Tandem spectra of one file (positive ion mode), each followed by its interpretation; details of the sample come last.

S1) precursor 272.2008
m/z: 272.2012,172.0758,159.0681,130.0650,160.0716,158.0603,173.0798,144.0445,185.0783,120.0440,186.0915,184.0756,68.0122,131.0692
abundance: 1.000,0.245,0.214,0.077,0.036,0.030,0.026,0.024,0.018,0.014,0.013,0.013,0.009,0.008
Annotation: [M+H]+ of C18H25NO, probably 2-Nonylquinolin-4(1h)-One, CCCCCCCCCc1cc(=O)c2ccccc2[nH]1. Likely class: Quinolines and derivatives. RT = 14.8 min.
Ranked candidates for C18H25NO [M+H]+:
75% 2-Nonylquinolin-4(1h)-One, CCCCCCCCCc1cc(=O)c2ccccc2[nH]1
25% none of these
Fragment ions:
120.0440: C7H6NO+
130.0650: C9H8N+
144.0445: C9H6NO+
158.0603: C10H8NO+
159.0681: C10H9NO+•
172.0758: C11H10NO+
186.0915: C12H12NO+ loss of C6H14
272.2012: C18H26NO+ (precursor)

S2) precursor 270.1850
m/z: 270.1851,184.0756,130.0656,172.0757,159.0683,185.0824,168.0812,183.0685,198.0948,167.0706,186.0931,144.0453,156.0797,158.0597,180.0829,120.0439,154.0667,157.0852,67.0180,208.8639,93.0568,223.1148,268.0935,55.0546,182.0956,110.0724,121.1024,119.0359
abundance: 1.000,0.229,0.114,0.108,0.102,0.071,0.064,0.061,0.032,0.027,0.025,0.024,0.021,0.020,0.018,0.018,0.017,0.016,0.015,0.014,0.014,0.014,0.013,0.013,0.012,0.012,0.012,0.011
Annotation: Candidate ion formulas, none certain: C18H24NO+ (62% of fragment height). Top candidate: [M+H]+ of C18H23NO. If C18H24NO+: fragments: 184.0756 C12H10NO+, 172.0757 C11H10NO+, 168.0812 C12H10N+, 158.0597 C10H8NO+, 144.0453 C9H6NO+, 130.0656 C9H8N+, 120.0439 C7H6NO+, 67.0180 C4H3O+, 55.0546 C4H7+. RT = 14.9 min

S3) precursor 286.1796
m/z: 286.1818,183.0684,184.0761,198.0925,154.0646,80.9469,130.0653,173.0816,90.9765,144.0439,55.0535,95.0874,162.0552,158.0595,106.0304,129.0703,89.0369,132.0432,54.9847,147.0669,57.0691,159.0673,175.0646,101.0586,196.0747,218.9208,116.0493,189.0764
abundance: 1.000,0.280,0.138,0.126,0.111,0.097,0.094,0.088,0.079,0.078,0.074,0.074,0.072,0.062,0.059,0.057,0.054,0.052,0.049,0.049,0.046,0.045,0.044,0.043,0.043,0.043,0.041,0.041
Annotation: Candidate ion formulas, none certain: C18H24NO2+ (41% of fragment height). Top candidate: [M+H]+ of C18H23NO2. If C18H24NO2+: fragments: 198.0925 C13H12NO+, 184.0761 C12H10NO+, 162.0552 C9H8NO2+, 158.0595 C10H8NO+, 154.0646 C11H8N+, 144.0439 C9H6NO+, 130.0653 C9H8N+, 129.0703 C10H9+, 116.0493 C8H6N+, 57.0691 C4H9+, 55.0535 C4H7+. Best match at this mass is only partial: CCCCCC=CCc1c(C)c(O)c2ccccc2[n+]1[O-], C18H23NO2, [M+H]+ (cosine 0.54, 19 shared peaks). RT = 14.7 min

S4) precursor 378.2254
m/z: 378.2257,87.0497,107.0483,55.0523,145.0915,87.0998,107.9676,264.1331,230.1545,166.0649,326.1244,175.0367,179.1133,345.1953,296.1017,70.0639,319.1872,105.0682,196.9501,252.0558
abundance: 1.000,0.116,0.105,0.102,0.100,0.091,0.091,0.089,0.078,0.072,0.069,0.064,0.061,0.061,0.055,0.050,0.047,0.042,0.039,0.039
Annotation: Ion formula C19H33NNaO5+; adduct and structure open. This ion alone may not settle the call. RT = 14.9 min

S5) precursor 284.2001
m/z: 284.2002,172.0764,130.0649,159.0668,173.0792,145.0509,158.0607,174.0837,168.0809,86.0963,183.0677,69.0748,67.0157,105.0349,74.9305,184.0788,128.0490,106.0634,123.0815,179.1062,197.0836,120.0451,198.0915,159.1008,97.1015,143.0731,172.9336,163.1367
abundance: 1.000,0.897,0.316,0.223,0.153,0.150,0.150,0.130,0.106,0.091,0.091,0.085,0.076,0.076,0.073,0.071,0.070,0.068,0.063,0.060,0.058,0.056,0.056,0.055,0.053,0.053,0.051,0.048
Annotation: Ion C19H26NO+, likely [M+H]+ of C19H25NO; structure open. A better scan would help confirm this. RT = 14.8 min.
Ranked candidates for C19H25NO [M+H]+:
12% 3-methyl-2-[(E)-non-2-enyl]-1H-quinolin-4-one, CCCCCCC=CCc1[nH]c2ccccc2c(=O)c1C
6% 2-methyl-3-[(E)-non-1-enyl]-1H-quinolin-4-one, CCCCCCCC=Cc1c(C)[nH]c2ccccc2c1=O
82% none of these
Fragment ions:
86.0963: C5H12N+
97.1015: C7H13+
120.0451: C7H6NO+
123.0815: C8H11O+
128.0490: C9H6N+
130.0649: C9H8N+
158.0607: C10H8NO+
168.0809: C12H10N+
172.0764: C11H10NO+
198.0915: C13H12NO+ loss of C6H14
284.2002: C19H26NO+ (precursor)

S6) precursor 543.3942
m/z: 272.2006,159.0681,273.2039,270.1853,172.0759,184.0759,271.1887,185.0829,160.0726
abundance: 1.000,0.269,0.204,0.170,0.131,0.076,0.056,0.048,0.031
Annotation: Best ion formula, uncertain: C36H51N2O2+. RT = 15.0 min.
Fragment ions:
159.0681: C10H9NO+•
172.0759: C11H10NO+
184.0759: C12H10NO+
270.1853: C18H24NO+
272.2006: C18H26NO+

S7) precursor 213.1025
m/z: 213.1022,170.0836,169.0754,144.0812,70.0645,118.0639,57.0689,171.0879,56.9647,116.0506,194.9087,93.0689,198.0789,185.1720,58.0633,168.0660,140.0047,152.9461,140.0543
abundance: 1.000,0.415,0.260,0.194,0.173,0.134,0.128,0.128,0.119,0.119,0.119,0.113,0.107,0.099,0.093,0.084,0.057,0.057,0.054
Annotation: [M+H]+ of C13H12N2O; a weak lead is Harmine, COc1ccc2c(c1)[nH]c1c(C)nccc12 or something close to it. RT = 14.8 min.
Ranked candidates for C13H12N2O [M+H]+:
39% Harmine, COc1ccc2c(c1)[nH]c1c(C)nccc12
14% 6-Methoxyharman, COc1ccc2[nH]c3c(C)nccc3c2c1
47% none of these
Fragment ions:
70.0645: C4H8N+
116.0506: C8H6N+ loss of C5H7NO
144.0812: C10H10N+ loss of C3H3NO
169.0754: C11H9N2+ loss of C2H4O
170.0836: C11H10N2+•
198.0789: C12H10N2O+•
213.1022: C13H13N2O+ (precursor)

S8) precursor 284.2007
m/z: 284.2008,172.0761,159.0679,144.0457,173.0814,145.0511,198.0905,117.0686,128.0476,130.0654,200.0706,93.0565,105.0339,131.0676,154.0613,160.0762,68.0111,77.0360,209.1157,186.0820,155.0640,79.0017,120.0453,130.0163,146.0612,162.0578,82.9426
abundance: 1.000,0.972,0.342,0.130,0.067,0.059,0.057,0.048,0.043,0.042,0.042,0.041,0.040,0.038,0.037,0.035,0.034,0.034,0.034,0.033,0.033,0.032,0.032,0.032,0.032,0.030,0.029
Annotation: Ion C19H26NO+, likely [M+H]+ of C19H25NO; structure open. A better scan would help confirm this. RT = 14.8 min.
Ranked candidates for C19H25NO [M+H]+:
4% 3-methyl-2-[(E)-non-2-enyl]-1H-quinolin-4-one, CCCCCCC=CCc1[nH]c2ccccc2c(=O)c1C
3% CCCCC1CC1CCCc1cc(=O)c2ccccc2[nH]1 (in silico)
3% 2-(2-cyclohexyl-2-methylpropyl)-1H-quinolin-4-one, CC(C)(Cc1cc(=O)c2ccccc2[nH]1)C1CCCCC1
90% none of these
Fragment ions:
105.0339: C7H5O+
130.0654: C9H8N+
159.0679: C10H9NO+•
172.0761: C11H10NO+
284.2008: C19H26NO+ (precursor)

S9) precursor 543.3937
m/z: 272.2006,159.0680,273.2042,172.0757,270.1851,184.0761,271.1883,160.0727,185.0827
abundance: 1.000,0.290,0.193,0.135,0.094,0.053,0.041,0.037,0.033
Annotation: Best ion formula, uncertain: C36H51N2O2+. RT = 15.0 min.
Fragment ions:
159.0680: C10H9NO+•
172.0757: C11H10NO+
184.0761: C12H10NO+
270.1851: C18H24NO+
272.2006: C18H26NO+

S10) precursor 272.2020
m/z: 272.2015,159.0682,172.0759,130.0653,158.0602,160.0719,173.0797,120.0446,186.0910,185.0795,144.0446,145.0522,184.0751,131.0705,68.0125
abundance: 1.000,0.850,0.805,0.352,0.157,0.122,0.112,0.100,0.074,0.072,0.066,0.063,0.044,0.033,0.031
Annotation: [M+H]+ of C18H25NO, probably 2-Nonylquinolin-4(1h)-One, CCCCCCCCCc1cc(=O)c2ccccc2[nH]1. RT = 15.0 min.
Ranked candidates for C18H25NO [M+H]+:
75% 2-Nonylquinolin-4(1h)-One, CCCCCCCCCc1cc(=O)c2ccccc2[nH]1
25% none of these
Fragment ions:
120.0446: C7H6NO+
130.0653: C9H8N+
144.0446: C9H6NO+
158.0602: C10H8NO+
159.0682: C10H9NO+•
172.0759: C11H10NO+
186.0910: C12H12NO+ loss of C6H14
272.2015: C18H26NO+ (precursor)

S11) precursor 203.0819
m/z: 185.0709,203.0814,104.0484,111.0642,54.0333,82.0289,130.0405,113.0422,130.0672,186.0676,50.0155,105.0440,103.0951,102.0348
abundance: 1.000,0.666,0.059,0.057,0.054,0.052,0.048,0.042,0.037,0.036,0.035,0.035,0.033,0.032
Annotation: [M+H]+ of C11H10N2O2; best candidate, uncertain: Vasicinone, O=c1c2ccccc2nc2n1CCC2O. A better scan would help confirm this. RT = 14.8 min.
Ranked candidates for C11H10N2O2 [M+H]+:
56% Vasicinone, O=c1c2ccccc2nc2n1CCC2O
44% none of these
Fragment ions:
54.0333: C3H4N+
82.0289: C4H4NO+
185.0709: C11H9N2O+ loss of H2O
203.0814: C11H11N2O2+ (precursor)

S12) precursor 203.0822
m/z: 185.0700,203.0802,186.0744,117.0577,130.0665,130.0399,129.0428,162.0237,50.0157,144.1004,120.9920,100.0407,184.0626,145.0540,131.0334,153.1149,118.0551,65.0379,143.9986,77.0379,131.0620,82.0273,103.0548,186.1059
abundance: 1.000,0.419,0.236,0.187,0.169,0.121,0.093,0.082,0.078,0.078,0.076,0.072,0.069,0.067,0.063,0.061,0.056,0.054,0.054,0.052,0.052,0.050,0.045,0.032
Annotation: Best ion formula, uncertain: C11H11N2O2+. RT = 14.8 min

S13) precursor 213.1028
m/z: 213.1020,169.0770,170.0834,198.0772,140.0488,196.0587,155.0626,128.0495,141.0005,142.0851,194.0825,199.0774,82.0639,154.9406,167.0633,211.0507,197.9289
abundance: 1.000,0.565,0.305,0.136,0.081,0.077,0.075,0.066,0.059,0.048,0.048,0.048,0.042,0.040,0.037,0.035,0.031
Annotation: Ion C13H13N2O+, likely [M+H]+ of C13H12N2O; structure open. A better scan would help confirm this. RT = 14.8 min.
Ranked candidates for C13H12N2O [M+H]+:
35% Harmine, COc1ccc2c(c1)[nH]c1c(C)nccc12
6% 6-Methoxyharman, COc1ccc2[nH]c3c(C)nccc3c2c1
6% 7-methoxy-1-methyl-2H-pyrido[3,4-b]indole, COc1ccc2c3cc[nH]c(C)c-3nc2c1
53% none of these
Fragment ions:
128.0495: C9H6N+ loss of C4H7NO
140.0488: C10H6N+ loss of C3H7NO
169.0770: C11H9N2+ loss of C2H4O
170.0834: C11H10N2+•
213.1020: C13H13N2O+ (precursor)

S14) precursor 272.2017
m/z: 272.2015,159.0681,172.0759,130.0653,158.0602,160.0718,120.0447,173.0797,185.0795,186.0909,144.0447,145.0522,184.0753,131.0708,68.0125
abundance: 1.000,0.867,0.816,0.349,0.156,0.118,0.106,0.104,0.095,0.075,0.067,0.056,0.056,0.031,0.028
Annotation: [M+H]+ of C18H25NO, probably 2-Nonylquinolin-4(1h)-One, CCCCCCCCCc1cc(=O)c2ccccc2[nH]1. RT = 15.0 min.
Ranked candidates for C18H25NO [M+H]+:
75% 2-Nonylquinolin-4(1h)-One, CCCCCCCCCc1cc(=O)c2ccccc2[nH]1
25% none of these
Fragment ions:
120.0447: C7H6NO+
130.0653: C9H8N+
144.0447: C9H6NO+
158.0602: C10H8NO+
159.0681: C10H9NO+•
172.0759: C11H10NO+
186.0909: C12H12NO+ loss of C6H14
272.2015: C18H26NO+ (precursor)

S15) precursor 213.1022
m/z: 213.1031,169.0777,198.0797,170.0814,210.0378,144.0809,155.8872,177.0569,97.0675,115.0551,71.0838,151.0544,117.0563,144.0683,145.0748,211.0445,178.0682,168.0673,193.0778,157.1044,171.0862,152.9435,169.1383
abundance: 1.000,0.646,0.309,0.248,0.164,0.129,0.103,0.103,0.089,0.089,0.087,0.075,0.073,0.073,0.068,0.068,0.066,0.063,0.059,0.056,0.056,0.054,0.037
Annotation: Ion C13H13N2O+, likely [M+H]+ of C13H12N2O; structure open. RT = 14.7 min

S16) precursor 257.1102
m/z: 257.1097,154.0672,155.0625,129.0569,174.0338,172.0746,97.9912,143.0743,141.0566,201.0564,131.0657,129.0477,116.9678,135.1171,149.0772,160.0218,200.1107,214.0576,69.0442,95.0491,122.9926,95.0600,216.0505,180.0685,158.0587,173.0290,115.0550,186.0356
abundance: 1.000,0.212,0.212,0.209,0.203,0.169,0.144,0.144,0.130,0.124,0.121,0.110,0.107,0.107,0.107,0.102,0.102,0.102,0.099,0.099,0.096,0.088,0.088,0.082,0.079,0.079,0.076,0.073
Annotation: The ion at 129.0569 would be the monomer if this is a proton-bound dimer. Low-mass fragments fit 115.0550 C9H7+, 95.0600 C5H7N2+, 69.0442 C3H5N2+. RT = 14.8 min

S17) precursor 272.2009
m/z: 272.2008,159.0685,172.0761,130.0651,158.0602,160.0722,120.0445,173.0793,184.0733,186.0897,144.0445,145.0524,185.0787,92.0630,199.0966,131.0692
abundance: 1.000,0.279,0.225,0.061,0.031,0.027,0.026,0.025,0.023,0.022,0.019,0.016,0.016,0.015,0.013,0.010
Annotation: [M+H]+ of C18H25NO, probably 2-Nonylquinolin-4(1h)-One, CCCCCCCCCc1cc(=O)c2ccccc2[nH]1. RT = 14.8 min.
Ranked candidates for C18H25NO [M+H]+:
75% 2-Nonylquinolin-4(1h)-One, CCCCCCCCCc1cc(=O)c2ccccc2[nH]1
25% none of these
Fragment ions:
120.0445: C7H6NO+
130.0651: C9H8N+
144.0445: C9H6NO+
158.0602: C10H8NO+
159.0685: C10H9NO+•
172.0761: C11H10NO+
272.2008: C18H26NO+ (precursor)

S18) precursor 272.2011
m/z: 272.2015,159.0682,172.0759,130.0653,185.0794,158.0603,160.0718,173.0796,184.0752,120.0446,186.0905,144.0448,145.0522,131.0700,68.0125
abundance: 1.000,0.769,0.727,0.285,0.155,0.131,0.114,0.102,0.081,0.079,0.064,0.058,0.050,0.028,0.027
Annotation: [M+H]+ of C18H25NO, probably 2-Nonylquinolin-4(1h)-One, CCCCCCCCCc1cc(=O)c2ccccc2[nH]1. RT = 14.9 min.
Ranked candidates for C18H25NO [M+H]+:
75% 2-Nonylquinolin-4(1h)-One, CCCCCCCCCc1cc(=O)c2ccccc2[nH]1
25% none of these
Fragment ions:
120.0446: C7H6NO+
130.0653: C9H8N+
144.0448: C9H6NO+
158.0603: C10H8NO+
159.0682: C10H9NO+•
172.0759: C11H10NO+
272.2015: C18H26NO+ (precursor)

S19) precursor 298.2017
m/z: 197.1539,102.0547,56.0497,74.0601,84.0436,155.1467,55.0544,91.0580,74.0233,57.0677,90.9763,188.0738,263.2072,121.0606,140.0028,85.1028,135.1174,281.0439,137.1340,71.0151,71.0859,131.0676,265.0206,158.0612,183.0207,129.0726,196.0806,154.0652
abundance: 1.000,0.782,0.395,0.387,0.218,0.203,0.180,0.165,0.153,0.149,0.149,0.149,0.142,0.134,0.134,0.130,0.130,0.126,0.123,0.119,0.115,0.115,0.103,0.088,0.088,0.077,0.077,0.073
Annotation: Likely 3-oxo-C12 homoserine lactone, CCCCCCCCCC(=O)CC(=O)NC1CCOC1=O or a close isomer (C16H27NO4, [M+H]+). A better scan would help confirm this. RT = 14.8 min.
Ranked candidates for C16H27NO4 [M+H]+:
31% 3-oxo-C12 homoserine lactone, CCCCCCCCCC(=O)CC(=O)NC1CCOC1=O
4% 4-oxo-N-[(3S)-2-oxooxolan-3-yl]dodecanamide, CCCCCCCCC(=O)CCC(=O)NC1CCOC1=O
65% none of these
Fragment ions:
55.0544: C4H7+
56.0497: C3H6N+
71.0859: C5H11+
74.0233: C2H4NO2+
74.0601: C3H8NO+
84.0436: C4H6NO+
102.0547: C4H8NO2+
135.1174: C10H15+
154.0652: C11H8N+
158.0612: C10H8NO+
197.1539: C12H21O2+

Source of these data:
Species: Pseudomonas aeruginosa
MS platform: timsTOF Pro
Preparation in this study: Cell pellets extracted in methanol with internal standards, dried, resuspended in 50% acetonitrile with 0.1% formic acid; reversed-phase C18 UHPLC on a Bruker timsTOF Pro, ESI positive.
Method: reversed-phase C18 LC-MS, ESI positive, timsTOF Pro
Medium: LB medium
Material: bacterial cell pellet
Strain: isolate ZG302383
Time: grown to OD600 about 2
Extract: methanol
Title: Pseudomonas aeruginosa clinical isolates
